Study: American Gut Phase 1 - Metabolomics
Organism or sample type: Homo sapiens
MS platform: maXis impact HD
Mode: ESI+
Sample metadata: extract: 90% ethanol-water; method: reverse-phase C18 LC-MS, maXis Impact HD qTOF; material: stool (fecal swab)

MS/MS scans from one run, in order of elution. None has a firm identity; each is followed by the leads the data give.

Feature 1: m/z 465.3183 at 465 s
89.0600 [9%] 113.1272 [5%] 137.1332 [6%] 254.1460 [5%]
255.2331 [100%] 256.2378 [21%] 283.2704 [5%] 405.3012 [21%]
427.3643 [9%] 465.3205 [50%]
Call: Best ion formula, uncertain: C25H46NaO6+. A better scan would help confirm this.

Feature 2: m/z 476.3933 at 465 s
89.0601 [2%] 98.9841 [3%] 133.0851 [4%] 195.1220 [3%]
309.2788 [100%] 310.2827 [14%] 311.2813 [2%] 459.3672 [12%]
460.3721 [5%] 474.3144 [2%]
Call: Composition C26H54NO6+; not identified further. Some main peaks are unassigned, so the spectrum may be mixed.

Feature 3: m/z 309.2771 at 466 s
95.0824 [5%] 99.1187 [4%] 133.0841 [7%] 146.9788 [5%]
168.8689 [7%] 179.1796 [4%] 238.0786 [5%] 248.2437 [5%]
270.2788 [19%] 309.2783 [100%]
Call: Composition C20H37O2+; not identified further. A better scan would help confirm this.

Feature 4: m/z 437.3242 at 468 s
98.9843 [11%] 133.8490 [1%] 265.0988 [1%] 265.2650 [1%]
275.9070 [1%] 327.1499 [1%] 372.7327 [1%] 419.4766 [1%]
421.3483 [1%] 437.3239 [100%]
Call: Best ion formula, uncertain: C24H46NaO5+. Another ion of the same compound would help confirm this.

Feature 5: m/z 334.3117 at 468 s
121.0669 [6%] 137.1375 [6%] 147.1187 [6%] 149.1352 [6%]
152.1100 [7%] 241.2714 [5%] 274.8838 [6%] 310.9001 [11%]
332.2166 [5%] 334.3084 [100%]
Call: Best ion formula, uncertain: C22H40NO+. A better scan would help confirm this.

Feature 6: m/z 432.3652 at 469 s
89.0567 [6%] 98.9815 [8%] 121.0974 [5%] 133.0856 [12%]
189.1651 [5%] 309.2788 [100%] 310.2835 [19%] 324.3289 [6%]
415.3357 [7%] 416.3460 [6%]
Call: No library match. Formula: undetermined.

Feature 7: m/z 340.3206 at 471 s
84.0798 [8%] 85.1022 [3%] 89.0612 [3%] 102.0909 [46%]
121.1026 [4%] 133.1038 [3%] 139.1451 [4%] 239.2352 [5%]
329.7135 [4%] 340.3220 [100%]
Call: C21H42NO2+; most likely C21H41NO2 as [M+H]+. No structure assigned. A better scan would help confirm this.
Fragment ions: 84.0798: C5H10N+; 102.0909: C5H12NO+; 239.2352: C16H31O+; 340.3220: C21H42NO2+ precursor
Candidates for C21H41NO2 [M+H]+, with the chance of each: N-(4-oxopentyl)hexadecanamide, CCCCCCCCCCCCCCCC(=O)NCCCC(C)=O (14%); N-(2-oxopentan-3-yl)hexadecanamide, CCCCCCCCCCCCCCCC(=O)NC(CC)C(C)=O (6%); N-(3-methyl-1-oxobutan-2-yl)hexadecanamide, CCCCCCCCCCCCCCCC(=O)NC(C=O)C(C)C (4%); N-(1-oxopentan-2-yl)hexadecanamide, CCCCCCCCCCCCCCCC(=O)NC(C=O)CCC (3%); none of these (73%)

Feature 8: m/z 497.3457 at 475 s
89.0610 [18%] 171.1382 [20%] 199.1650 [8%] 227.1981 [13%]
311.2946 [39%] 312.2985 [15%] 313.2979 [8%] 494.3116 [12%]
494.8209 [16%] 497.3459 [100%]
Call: Best ion formula, uncertain: C28H49O7+. A better scan would help confirm this.
